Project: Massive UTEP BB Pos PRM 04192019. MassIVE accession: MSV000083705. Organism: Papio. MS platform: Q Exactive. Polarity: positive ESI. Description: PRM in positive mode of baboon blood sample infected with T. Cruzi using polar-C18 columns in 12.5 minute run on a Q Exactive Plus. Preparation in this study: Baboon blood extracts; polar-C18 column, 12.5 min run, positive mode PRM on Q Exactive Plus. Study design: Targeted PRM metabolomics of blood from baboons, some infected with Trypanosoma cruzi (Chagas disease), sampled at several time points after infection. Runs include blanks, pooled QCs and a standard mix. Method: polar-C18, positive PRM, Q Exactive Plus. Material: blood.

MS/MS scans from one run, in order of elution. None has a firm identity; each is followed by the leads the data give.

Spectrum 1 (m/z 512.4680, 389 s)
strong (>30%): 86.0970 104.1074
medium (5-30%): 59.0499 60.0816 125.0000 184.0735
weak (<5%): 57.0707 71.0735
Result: Tentative formulas, best first: C31H62NO4+ (score 0.77, explains 86%). Under C31H62NO4+: main product ions: 104.1074 C5H14NO+, 86.0970 C5H12N+, 60.0816 C3H10N+, 59.0499 C3H7O+.

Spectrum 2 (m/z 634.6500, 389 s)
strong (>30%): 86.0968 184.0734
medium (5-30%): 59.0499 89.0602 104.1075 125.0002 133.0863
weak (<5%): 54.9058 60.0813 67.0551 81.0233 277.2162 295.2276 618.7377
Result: Fragments with one fitting formula: 104.1075 C5H14NO+, 89.0602 C4H9O2+, 86.0968 C5H12N+, 59.0499 C3H7O+.

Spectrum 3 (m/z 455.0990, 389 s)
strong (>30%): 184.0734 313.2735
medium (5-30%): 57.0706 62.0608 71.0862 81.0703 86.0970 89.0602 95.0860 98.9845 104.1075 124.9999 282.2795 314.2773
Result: Fragments with one fitting formula: 104.1075 C5H14NO+, 95.0860 C7H11+, 89.0602 C4H9O2+, 86.0970 C5H12N+, 81.0703 C6H9+, 71.0862 C5H11+, 62.0608 C2H8NO+, 57.0706 C4H9+.

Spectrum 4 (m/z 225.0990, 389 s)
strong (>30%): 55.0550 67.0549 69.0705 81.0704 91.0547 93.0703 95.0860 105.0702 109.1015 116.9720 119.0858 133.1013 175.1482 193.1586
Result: Reads as inorganic or metal-containing ion. This scan alone may not settle the call. Confidence 0.78.

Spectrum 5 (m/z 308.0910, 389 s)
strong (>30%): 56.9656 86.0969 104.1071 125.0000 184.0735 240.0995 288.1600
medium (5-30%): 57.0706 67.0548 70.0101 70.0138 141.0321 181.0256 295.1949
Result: Fragments with one fitting formula: 104.1071 C5H14NO+, 86.0969 C5H12N+, 67.0548 C5H7+, 57.0706 C4H9+.

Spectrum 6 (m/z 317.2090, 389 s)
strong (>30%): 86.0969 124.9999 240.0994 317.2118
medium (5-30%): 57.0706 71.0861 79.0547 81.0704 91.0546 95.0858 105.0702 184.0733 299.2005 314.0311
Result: Neutral losses: H2O to 299.2005. Fragments with one fitting formula: 105.0702 C8H9+, 95.0858 C7H11+, 91.0546 C7H7+, 86.0969 C5H12N+, 81.0704 C6H9+, 79.0547 C6H7+, 71.0861 C5H11+, 57.0706 C4H9+.

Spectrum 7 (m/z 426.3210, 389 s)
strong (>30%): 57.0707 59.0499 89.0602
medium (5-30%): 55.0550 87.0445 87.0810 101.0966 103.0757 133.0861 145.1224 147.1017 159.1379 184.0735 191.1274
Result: Best ion formula, uncertain: C24H44NO5+. Confidence 0.70.
Assigned peaks: 55.0550: C4H7+; 57.0707: C4H9+; 59.0499: C3H7O+; 87.0445: C4H7O2+; 87.0810: C5H11O+; 101.0966: C6H13O+; 103.0757: C5H11O2+; 145.1224: C8H17O2+; 147.1017: C7H15O3+; 159.1379: C9H19O2+; 191.1274: C9H19O4+

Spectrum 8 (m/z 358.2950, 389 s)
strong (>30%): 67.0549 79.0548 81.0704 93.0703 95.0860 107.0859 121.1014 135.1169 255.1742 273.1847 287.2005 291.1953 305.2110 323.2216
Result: Composition C20H40NO4+; not identified further. This scan alone may not settle the call. Confidence 0.90.
Assigned peaks: 67.0549: C5H7+; 79.0548: C6H7+; 81.0704: C6H9+; 93.0703: C7H9+; 95.0860: C7H11+; 107.0859: C8H11+; 121.1014: C9H13+; 135.1169: C10H15+

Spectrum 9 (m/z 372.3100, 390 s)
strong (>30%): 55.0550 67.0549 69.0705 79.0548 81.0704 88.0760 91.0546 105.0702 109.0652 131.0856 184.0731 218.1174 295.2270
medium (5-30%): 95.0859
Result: Fragments with one fitting formula: 131.0856 C10H11+, 105.0702 C8H9+, 95.0859 C7H11+, 91.0546 C7H7+, 88.0760 C4H10NO+, 81.0704 C6H9+, 79.0548 C6H7+, 69.0705 C5H9+, 67.0549 C5H7+, 55.0550 C4H7+.

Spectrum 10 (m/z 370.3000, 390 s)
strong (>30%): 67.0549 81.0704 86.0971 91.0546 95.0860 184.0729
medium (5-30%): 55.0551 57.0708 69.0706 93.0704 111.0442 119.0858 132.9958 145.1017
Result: Fragments with one fitting formula: 145.1017 C11H13+, 119.0858 C9H11+, 95.0860 C7H11+, 93.0704 C7H9+, 91.0546 C7H7+, 86.0971 C5H12N+, 81.0704 C6H9+, 69.0706 C5H9+, 67.0549 C5H7+, 57.0708 C4H9+, 55.0551 C4H7+.

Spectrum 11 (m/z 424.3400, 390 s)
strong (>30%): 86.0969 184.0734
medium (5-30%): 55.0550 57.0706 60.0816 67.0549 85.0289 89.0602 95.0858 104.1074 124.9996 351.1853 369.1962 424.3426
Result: Fragments with one fitting formula: 104.1074 C5H14NO+, 95.0858 C7H11+, 89.0602 C4H9O2+, 86.0969 C5H12N+, 85.0289 C4H5O2+, 67.0549 C5H7+, 60.0816 C3H10N+, 57.0706 C4H9+, 55.0550 C4H7+.

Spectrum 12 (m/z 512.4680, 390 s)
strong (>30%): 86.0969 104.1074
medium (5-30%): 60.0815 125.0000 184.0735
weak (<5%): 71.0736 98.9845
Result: Tentative formulas, best first: C31H62NO4+ (score 0.72, explains 85%). Under C31H62NO4+: peaks explained: 104.1074 C5H14NO+, 86.0969 C5H12N+, 60.0815 C3H10N+.

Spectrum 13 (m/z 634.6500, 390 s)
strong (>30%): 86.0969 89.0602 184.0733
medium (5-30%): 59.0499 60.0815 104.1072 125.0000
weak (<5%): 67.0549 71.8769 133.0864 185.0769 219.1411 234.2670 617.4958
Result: Fragments with one fitting formula: 104.1072 C5H14NO+, 89.0602 C4H9O2+, 86.0969 C5H12N+, 60.0815 C3H10N+, 59.0499 C3H7O+.

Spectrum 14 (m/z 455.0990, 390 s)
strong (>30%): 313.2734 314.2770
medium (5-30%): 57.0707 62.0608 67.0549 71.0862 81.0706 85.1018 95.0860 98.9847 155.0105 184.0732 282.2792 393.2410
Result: Fragments with one fitting formula: 95.0860 C7H11+, 85.1018 C6H13+, 81.0706 C6H9+, 71.0862 C5H11+, 67.0549 C5H7+, 62.0608 C2H8NO+, 57.0707 C4H9+.

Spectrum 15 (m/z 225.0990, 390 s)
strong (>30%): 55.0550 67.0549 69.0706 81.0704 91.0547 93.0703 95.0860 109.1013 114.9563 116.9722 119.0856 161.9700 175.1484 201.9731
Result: Reads as inorganic or metal-containing ion. This scan alone may not settle the call. Confidence 0.78.

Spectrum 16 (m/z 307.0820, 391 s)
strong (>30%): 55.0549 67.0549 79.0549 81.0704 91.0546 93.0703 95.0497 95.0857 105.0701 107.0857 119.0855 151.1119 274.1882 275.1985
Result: Best ion formula, uncertain: C15H15O7+. This spectrum alone may not be enough to confirm it. Confidence 0.53.
Assigned peaks: 55.0549: C4H7+; 67.0549: C5H7+; 79.0549: C6H7+; 81.0704: C6H9+; 91.0546: C7H7+; 93.0703: C7H9+; 95.0497: C6H7O+; 95.0857: C7H11+; 105.0701: C8H9+; 107.0857: C8H11+; 119.0855: C9H11+

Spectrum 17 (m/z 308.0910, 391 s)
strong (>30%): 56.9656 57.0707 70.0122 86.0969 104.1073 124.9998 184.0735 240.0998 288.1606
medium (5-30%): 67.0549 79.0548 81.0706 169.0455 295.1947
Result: Fragments with one fitting formula: 104.1073 C5H14NO+, 86.0969 C5H12N+, 81.0706 C6H9+, 79.0548 C6H7+, 67.0549 C5H7+, 57.0707 C4H9+.

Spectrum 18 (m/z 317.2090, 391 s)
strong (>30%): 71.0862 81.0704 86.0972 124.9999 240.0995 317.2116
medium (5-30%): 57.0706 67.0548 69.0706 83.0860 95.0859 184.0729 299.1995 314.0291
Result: Neutral losses: H2O to 299.1995. Fragments with one fitting formula: 95.0859 C7H11+, 86.0972 C5H12N+, 83.0860 C6H11+, 81.0704 C6H9+, 71.0862 C5H11+, 69.0706 C5H9+, 67.0548 C5H7+, 57.0706 C4H9+.

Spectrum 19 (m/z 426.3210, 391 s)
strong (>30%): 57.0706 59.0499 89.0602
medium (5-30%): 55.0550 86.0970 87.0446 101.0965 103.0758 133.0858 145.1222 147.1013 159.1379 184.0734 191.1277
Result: Best ion formula, uncertain: C24H44NO5+. Confidence 0.70.
Assigned peaks: 55.0550: C4H7+; 57.0706: C4H9+; 59.0499: C3H7O+; 86.0970: C5H12N+; 87.0446: C4H7O2+; 101.0965: C6H13O+; 103.0758: C5H11O2+; 145.1222: C8H17O2+; 147.1013: C7H15O3+; 159.1379: C9H19O2+; 191.1277: C9H19O4+

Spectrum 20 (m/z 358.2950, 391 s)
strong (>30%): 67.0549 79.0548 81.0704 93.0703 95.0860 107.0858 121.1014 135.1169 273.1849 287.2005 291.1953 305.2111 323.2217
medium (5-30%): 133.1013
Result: Best ion formula, uncertain: C20H40NO4+. This scan alone may not settle the call. Confidence 0.84.
Assigned peaks: 67.0549: C5H7+; 79.0548: C6H7+; 81.0704: C6H9+; 93.0703: C7H9+; 95.0860: C7H11+; 107.0858: C8H11+; 121.1014: C9H13+; 133.1013: C10H13+; 135.1169: C10H15+

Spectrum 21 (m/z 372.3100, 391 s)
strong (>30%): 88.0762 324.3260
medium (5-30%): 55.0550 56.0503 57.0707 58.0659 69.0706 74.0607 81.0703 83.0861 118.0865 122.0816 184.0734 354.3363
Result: Best ion formula, uncertain: C21H42NO4+. Confidence 0.65.
Assigned peaks: 55.0550: C4H7+; 56.0503: C3H6N+; 57.0707: C4H9+; 58.0659: C3H8N+; 69.0706: C5H9+; 74.0607: C3H8NO+; 81.0703: C6H9+; 83.0861: C6H11+; 88.0762: C4H10NO+; 118.0865: C5H12NO2+; 122.0816: C4H12NO3+

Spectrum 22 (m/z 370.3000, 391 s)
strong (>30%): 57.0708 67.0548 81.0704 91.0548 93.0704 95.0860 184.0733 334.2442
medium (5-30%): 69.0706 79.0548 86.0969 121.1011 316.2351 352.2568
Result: Fragments with one fitting formula: 95.0860 C7H11+, 93.0704 C7H9+, 91.0548 C7H7+, 86.0969 C5H12N+, 81.0704 C6H9+, 79.0548 C6H7+, 69.0706 C5H9+, 67.0548 C5H7+, 57.0708 C4H9+.

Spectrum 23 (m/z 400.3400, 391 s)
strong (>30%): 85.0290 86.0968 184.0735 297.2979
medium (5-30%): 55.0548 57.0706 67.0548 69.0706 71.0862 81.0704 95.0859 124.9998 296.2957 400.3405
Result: Fragments with one fitting formula: 95.0859 C7H11+, 86.0968 C5H12N+, 85.0290 C4H5O2+, 81.0704 C6H9+, 71.0862 C5H11+, 69.0706 C5H9+, 67.0548 C5H7+, 57.0706 C4H9+, 55.0548 C4H7+.

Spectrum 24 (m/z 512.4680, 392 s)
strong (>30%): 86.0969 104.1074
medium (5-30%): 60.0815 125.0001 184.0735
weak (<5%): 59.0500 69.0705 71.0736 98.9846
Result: Tentative formulas, best first: C31H62NO4+ (score 0.70, explains 85%). Under C31H62NO4+: peaks explained: 104.1074 C5H14NO+, 86.0969 C5H12N+, 60.0815 C3H10N+.

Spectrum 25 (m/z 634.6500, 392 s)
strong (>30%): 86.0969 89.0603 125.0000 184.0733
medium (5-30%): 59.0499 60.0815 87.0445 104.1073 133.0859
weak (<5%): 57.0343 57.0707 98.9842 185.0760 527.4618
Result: Fragments with one fitting formula: 104.1073 C5H14NO+, 89.0603 C4H9O2+, 87.0445 C4H7O2+, 86.0969 C5H12N+, 60.0815 C3H10N+, 59.0499 C3H7O+.

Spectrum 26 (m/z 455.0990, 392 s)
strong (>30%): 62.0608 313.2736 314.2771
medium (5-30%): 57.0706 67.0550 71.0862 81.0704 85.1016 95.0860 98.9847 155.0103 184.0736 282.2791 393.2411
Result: Fragments with one fitting formula: 95.0860 C7H11+, 85.1016 C6H13+, 81.0704 C6H9+, 71.0862 C5H11+, 67.0550 C5H7+, 62.0608 C2H8NO+, 57.0706 C4H9+.

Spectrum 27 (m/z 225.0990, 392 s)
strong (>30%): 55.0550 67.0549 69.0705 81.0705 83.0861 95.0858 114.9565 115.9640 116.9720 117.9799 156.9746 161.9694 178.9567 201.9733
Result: Reads as inorganic or metal-containing ion. This scan alone may not settle the call. Confidence 0.78.

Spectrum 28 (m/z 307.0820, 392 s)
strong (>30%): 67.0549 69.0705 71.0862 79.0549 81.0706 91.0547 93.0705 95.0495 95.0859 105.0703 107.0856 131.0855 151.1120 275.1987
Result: Best ion formula, uncertain: C15H15O7+. This spectrum alone may not be enough to confirm it. Confidence 0.58.
Assigned peaks: 67.0549: C5H7+; 69.0705: C5H9+; 79.0549: C6H7+; 81.0706: C6H9+; 91.0547: C7H7+; 93.0705: C7H9+; 95.0495: C6H7O+; 95.0859: C7H11+; 105.0703: C8H9+; 107.0856: C8H11+; 131.0855: C10H11+

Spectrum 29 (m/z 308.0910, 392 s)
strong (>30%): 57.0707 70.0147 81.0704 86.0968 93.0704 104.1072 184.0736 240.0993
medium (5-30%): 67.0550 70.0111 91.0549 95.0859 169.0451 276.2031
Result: Fragments with one fitting formula: 104.1072 C5H14NO+, 95.0859 C7H11+, 93.0704 C7H9+, 91.0549 C7H7+, 86.0968 C5H12N+, 81.0704 C6H9+, 67.0550 C5H7+, 57.0707 C4H9+. Tentative formulas, best first: C10H18N3O6S+ (score 0.13, explains 78%).
